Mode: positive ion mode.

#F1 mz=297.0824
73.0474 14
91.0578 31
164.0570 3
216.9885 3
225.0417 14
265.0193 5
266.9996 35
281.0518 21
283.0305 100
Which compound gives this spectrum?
Reads as iron adduct ion (FeC10H25O4S+). (p = 0.68). Retention 6.5 min.

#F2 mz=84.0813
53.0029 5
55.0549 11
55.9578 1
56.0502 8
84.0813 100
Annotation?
Tentative composition C5H10N+. (p = 0.88). Retention 6.4 min.
Assigned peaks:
- 84.0813 C5H10N+ (precursor)
- 56.0502 C3H6N+ (loss of C2H4)
- 55.0549 C4H7+ (loss of CH3N)
Structure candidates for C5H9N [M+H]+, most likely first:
- 2-methyl-1-azabicyclo[1.1.1]pentane, CC1C2CN1C2, p=0.10
- 1,2,3,6-Tetrahydropyridine, C1=CCNCC1, p=0.07
- 2-Methylbutyronitrile, CCC(C)C#N, p=0.05
- not listed, p=0.78

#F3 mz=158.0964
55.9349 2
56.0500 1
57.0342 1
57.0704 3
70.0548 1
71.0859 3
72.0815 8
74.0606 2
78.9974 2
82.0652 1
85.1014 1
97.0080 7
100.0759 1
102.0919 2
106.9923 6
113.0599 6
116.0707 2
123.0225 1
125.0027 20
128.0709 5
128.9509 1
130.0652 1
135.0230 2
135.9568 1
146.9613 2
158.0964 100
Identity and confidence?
Tentative composition C11H12N+. May be an in-source fragment. Retention 6.9 min.

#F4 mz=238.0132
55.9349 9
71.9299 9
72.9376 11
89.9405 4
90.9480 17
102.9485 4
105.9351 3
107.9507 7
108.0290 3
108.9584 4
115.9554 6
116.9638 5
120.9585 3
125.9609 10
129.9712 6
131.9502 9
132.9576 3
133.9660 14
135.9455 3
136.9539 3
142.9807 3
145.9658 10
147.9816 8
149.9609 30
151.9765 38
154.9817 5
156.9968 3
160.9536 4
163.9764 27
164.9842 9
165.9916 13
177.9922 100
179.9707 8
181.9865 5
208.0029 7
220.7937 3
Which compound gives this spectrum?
Likely inorganic or metal-containing ion. (p = 0.80). Retention 6.9 min.

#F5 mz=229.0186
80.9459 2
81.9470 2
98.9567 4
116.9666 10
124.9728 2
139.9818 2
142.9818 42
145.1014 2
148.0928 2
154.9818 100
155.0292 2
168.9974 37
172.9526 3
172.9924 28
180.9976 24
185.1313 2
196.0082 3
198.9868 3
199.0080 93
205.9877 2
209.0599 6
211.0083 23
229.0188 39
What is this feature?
Losses from the precursor: H2O to 211.0083, CH2O to 199.0080, C2H4O2 to 168.9974. No confident formula. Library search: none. Retention 6.9 min.

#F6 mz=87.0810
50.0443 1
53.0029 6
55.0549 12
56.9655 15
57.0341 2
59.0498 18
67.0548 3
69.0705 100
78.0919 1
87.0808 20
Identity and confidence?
Ion C5H11O+, likely [M+H]+ of C5H10O; structure open. (p = 0.89). Retention 6.4 min.
Assigned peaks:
- 87.0808 C5H11O+ (precursor)
- 69.0705 C5H9+ (loss of H2O)
- 59.0498 C3H7O+ (loss of C2H4)
- 55.0549 C4H7+ (loss of CH4O)
Structure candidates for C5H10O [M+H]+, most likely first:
- Pentanal, CCCCC=O, p=0.28
- Cyclopentanol, OC1CCCC1, p=0.06
- 1-Penten-3-ol, C=CC(O)CC, p=0.05
- Tetrahydropyran, C1CCOCC1, p=0.05
- not listed, p=0.56

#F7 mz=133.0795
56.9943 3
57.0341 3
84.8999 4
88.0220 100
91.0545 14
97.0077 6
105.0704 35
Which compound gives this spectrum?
Ion C5H13N2S+, likely [M+H]+ of C5H12N2S; structure open. This scan alone may not settle the call. (p = 0.92). Retention 6.6 min.
Assigned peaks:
- 88.0220 C3H6NS+ (loss of C2H7N)
Structure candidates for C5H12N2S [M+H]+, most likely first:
- Tetramethylthiourea, CN(C)C(=S)N(C)C, p=0.30
- N,N'-Diethylthiourea, CCNC(=S)NCC, p=0.29
- 3-ethyl-1,1-dimethylthiourea, CCNC(=S)N(C)C, p=0.07
- not listed, p=0.34

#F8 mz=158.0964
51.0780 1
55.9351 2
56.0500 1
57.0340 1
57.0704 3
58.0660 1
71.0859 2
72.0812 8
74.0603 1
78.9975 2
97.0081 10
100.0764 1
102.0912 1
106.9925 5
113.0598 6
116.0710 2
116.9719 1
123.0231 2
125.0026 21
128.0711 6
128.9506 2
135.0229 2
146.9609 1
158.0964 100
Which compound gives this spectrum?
No confident formula. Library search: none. Retention 6.5 min.

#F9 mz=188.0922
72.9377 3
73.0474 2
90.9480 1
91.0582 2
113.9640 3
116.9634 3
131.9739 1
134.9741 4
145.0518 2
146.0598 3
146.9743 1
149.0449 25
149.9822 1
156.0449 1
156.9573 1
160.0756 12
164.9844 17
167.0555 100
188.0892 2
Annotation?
Likely siloxane background ion. (p = 0.95). Retention 6.7 min.

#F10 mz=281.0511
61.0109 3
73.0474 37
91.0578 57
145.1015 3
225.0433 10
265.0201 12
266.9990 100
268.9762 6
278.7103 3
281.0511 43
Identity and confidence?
Likely siloxane background ion. (p = 0.95). Retention 6.4 min.

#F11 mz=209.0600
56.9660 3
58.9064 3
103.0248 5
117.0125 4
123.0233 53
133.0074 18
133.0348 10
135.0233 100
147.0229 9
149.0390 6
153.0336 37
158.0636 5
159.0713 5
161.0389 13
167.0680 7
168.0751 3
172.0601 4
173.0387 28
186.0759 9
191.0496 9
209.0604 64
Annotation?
Losses from the precursor: 2 H2O to 173.0387. Ranked ion formulas (unconfirmed): C14H9O2+, score 0.93. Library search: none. Retention 6.6 min.

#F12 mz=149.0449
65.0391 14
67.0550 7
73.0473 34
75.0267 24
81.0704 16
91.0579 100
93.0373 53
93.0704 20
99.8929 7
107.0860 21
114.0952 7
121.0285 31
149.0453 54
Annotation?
No confident formula. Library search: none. Retention 6.7 min.

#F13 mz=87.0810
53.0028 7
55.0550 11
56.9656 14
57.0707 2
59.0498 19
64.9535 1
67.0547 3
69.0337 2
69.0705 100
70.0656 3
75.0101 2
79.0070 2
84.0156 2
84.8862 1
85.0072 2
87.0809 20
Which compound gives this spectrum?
Ion C5H11O+, likely [M+H]+ of C5H10O; structure open. (p = 0.89). Retention 6.9 min.
Assigned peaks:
- 87.0809 C5H11O+ (precursor)
- 69.0705 C5H9+ (loss of H2O)
- 59.0498 C3H7O+ (loss of C2H4)
- 55.0550 C4H7+ (loss of CH4O)
Structure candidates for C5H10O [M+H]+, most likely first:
- Pentanal, CCCCC=O, p=0.28
- Cyclopentanol, OC1CCCC1, p=0.06
- 1-Penten-3-ol, C=CC(O)CC, p=0.05
- Tetrahydropyran, C1CCOCC1, p=0.05
- not listed, p=0.56

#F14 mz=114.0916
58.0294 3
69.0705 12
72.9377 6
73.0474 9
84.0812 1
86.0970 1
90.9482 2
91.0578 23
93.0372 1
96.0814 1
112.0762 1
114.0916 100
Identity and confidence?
Ion C6H12NO+, likely [M+H]+ of C6H11NO; structure open. Retention 6.9 min.

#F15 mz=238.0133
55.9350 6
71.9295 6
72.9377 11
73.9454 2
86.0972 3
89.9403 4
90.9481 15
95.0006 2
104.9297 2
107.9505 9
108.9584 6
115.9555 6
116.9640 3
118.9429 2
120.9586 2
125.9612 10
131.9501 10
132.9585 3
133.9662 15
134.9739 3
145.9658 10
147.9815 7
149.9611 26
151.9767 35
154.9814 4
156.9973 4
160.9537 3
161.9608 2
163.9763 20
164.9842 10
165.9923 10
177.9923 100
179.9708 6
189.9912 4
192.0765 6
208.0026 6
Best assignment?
Likely inorganic or metal-containing ion. (p = 0.80). Retention 6.3 min.

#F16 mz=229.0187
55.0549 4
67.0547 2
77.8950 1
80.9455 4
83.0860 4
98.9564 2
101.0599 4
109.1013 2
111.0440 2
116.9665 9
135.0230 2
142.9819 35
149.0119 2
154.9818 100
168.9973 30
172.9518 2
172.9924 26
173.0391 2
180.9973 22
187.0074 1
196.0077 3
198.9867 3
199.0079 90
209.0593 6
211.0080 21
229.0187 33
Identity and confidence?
Losses from the precursor: H2O to 211.0080, CH2O to 199.0079, C2H4O2 to 168.9973. No confident formula. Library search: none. Retention 6.5 min.

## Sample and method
Organism: Synechococcus elongatus
Acquired on: Q Exactive HF
Preparation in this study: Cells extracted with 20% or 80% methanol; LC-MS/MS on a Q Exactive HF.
Extract: 20% methanol
Strain: PCC 7942
Genotype: wild type
Study: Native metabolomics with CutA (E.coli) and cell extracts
Tags: Native metabolomics, CutA
MassIVE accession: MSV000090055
